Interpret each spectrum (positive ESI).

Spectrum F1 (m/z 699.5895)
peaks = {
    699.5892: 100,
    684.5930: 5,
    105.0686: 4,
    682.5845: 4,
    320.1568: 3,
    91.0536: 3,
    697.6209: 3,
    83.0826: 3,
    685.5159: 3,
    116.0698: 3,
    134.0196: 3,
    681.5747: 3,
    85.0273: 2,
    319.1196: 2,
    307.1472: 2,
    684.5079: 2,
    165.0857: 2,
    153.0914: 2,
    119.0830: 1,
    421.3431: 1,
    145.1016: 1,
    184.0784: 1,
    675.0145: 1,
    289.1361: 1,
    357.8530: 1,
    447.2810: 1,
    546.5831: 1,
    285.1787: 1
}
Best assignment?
Low-mass fragments fit 153.0914 C9H13O2+, 145.1016 C11H13+, 116.0698 C5H10NO2+, 91.0536 C7H7+. Formula: undetermined. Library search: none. Retention 11.0 min.

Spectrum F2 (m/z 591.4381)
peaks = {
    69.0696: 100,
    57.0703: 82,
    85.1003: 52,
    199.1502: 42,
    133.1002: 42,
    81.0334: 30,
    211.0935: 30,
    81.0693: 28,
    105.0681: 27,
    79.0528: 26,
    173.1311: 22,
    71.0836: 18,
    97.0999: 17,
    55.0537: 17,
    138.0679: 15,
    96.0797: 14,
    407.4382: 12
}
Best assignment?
Low-mass fragments fit 133.1002 C10H13+, 96.0797 C6H10N+, 85.1003 C6H13+, 81.0693 C6H9+, 81.0334 C5H5O+, 69.0696 C5H9+, 57.0703 C4H9+, 55.0537 C4H7+. Formula: undetermined. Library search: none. Retention 11.0 min.

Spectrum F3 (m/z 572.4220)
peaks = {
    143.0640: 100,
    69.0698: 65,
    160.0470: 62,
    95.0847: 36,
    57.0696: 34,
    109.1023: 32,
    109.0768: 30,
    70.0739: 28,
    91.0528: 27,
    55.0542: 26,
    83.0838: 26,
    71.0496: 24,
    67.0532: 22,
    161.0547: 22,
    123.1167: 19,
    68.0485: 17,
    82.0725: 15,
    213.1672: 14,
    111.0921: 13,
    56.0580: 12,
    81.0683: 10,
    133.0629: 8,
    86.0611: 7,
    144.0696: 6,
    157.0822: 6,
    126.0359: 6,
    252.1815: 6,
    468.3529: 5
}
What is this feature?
Low-mass fragments fit 123.1167 C9H15+, 111.0921 C6H11N2+, 95.0847 C7H11+, 71.0496 C4H7O+, 69.0698 C5H9+, 68.0485 C4H6N+, 67.0532 C5H7+, 57.0696 C4H9+, 55.0542 C4H7+. Formula: undetermined. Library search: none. Retention 11.0 min.

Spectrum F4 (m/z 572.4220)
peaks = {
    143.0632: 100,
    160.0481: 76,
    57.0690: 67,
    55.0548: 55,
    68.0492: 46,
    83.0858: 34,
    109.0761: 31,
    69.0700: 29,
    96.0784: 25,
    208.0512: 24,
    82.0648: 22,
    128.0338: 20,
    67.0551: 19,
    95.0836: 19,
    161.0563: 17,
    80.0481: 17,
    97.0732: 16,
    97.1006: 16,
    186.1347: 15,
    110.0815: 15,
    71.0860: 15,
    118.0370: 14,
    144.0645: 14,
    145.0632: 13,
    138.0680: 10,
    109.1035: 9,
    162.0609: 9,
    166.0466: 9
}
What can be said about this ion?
Low-mass fragments fit 128.0338 C5H6NO3+, 109.0761 C6H9N2+, 97.1006 C7H13+, 83.0858 C6H11+, 82.0648 C5H8N+, 71.0860 C5H11+, 69.0700 C5H9+, 68.0492 C4H6N+, 57.0690 C4H9+, 55.0548 C4H7+. Formula: undetermined. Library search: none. Retention 11.0 min.

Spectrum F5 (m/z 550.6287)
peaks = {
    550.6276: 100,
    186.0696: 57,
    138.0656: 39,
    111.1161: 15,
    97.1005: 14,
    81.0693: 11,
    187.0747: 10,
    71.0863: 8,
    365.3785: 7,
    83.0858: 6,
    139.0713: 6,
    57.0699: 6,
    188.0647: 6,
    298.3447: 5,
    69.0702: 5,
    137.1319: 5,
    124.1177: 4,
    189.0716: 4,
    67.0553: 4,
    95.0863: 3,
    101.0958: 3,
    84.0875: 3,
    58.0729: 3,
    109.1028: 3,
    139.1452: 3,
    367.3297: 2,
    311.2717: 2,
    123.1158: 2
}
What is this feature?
Tentative composition C38H80N+. This scan alone may not settle the call. Retention 11.0 min.

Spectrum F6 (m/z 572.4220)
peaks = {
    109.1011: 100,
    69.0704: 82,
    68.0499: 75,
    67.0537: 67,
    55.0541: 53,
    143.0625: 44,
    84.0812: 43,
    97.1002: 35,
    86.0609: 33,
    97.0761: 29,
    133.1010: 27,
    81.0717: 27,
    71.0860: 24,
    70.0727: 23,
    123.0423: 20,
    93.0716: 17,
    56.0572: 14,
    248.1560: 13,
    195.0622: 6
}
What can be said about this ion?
Low-mass fragments fit 133.1010 C10H13+, 109.1011 C8H13+, 97.1002 C7H13+, 97.0761 C5H9N2+, 84.0812 C5H10N+, 71.0860 C5H11+, 69.0704 C5H9+, 68.0499 C4H6N+, 67.0537 C5H7+, 55.0541 C4H7+. Formula: undetermined. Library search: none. Retention 11.0 min.

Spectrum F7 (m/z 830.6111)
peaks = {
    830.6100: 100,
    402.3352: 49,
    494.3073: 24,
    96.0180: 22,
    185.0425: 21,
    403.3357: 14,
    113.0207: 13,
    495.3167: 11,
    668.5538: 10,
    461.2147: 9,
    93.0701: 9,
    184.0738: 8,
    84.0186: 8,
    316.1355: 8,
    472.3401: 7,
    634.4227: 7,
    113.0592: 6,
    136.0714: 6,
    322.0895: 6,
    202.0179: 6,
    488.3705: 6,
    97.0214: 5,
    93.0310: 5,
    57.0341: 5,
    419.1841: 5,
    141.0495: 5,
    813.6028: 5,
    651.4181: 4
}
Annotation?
Neutral losses: C6H10O5 to 668.5538. Low-mass fragments fit 93.0701 C7H9+, 57.0341 C3H5O+. Formula: undetermined. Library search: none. Retention 11.1 min.

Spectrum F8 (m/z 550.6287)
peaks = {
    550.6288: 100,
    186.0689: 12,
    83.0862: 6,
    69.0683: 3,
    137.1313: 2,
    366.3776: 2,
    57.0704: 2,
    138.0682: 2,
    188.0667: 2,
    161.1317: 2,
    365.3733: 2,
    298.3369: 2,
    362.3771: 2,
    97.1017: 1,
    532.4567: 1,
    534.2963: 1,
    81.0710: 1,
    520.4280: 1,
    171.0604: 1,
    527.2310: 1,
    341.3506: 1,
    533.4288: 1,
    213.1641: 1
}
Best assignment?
Tentative composition C38H80N+. Retention 11.1 min.

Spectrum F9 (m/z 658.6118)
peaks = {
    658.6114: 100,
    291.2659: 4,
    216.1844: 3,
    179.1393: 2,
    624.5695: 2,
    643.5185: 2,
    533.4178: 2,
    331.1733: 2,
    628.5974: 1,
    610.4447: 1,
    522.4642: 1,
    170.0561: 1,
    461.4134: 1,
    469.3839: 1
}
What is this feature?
Tentative composition C43H80NO3+. This scan alone may not settle the call. Retention 11.1 min.

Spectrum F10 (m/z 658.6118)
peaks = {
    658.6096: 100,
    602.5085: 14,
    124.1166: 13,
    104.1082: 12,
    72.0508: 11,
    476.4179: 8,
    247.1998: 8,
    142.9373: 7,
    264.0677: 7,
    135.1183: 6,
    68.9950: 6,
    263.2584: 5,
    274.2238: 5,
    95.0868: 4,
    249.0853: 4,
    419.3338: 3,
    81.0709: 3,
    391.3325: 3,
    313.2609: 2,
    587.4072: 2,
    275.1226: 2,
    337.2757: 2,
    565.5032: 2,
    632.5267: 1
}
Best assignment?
Tentative composition C43H80NO3+. This scan alone may not settle the call. Retention 11.1 min.

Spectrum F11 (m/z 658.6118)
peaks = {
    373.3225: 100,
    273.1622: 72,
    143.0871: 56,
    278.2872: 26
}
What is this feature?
Tentative composition C43H80NO3+. This scan alone may not settle the call. Some main peaks are unassigned, so the spectrum may be mixed. Retention 11.1 min.

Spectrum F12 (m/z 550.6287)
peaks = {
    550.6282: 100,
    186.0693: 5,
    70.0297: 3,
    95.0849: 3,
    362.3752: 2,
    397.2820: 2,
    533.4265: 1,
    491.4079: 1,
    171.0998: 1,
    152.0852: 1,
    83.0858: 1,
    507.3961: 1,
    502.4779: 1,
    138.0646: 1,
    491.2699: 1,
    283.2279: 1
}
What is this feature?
Tentative composition C38H80N+. Retention 11.1 min.

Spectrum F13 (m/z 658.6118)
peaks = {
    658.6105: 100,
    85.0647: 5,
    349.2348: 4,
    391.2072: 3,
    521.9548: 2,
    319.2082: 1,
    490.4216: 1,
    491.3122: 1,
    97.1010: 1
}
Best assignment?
Tentative composition C43H80NO3+. This scan alone may not settle the call. Retention 11.1 min.

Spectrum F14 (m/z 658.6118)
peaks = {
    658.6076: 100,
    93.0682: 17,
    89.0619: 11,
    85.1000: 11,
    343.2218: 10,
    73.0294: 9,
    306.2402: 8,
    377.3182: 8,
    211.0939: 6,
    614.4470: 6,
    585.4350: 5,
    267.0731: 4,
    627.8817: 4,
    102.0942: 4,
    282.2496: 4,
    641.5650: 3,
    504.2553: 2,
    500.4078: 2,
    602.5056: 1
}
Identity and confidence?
Tentative composition C43H80NO3+. This scan alone may not settle the call. Retention 11.1 min.

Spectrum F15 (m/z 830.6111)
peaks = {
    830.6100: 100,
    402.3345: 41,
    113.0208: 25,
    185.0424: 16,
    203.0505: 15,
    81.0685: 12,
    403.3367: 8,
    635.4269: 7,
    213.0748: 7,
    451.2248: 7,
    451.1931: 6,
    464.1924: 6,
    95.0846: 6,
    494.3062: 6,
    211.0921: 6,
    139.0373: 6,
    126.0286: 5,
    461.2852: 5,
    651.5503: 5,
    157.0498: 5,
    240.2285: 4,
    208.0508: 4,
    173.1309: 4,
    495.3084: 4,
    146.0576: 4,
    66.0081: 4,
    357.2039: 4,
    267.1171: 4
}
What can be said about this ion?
Low-mass fragments fit 95.0846 C7H11+. Formula: undetermined. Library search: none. Retention 11.1 min.

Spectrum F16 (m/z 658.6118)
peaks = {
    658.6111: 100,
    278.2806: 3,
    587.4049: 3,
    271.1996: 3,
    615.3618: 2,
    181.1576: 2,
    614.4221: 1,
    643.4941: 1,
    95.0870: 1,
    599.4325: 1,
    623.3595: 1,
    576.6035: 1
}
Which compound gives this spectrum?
Tentative composition C43H80NO3+. This scan alone may not settle the call. Retention 11.1 min.

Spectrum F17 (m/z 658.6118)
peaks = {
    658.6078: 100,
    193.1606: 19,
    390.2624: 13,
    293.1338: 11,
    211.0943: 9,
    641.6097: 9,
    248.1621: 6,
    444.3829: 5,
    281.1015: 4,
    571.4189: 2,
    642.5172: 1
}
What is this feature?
Tentative composition C43H80NO3+. This scan alone may not settle the call. Retention 11.1 min.

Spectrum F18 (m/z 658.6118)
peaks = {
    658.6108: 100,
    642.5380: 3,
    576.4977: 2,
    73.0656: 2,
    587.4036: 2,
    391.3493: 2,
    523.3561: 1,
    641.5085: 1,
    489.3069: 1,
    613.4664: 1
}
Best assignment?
Tentative composition C43H80NO3+. This scan alone may not settle the call. Retention 11.1 min.

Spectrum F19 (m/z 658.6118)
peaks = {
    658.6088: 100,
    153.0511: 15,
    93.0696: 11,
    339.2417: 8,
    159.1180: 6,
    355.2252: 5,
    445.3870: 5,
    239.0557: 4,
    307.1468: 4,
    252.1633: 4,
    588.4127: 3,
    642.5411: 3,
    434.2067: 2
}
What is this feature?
Tentative composition C43H80NO3+. This scan alone may not settle the call. Retention 11.1 min.

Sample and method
Source: Tunicata
Acquired on: 6545 Q-TOF LC/MS
Preparation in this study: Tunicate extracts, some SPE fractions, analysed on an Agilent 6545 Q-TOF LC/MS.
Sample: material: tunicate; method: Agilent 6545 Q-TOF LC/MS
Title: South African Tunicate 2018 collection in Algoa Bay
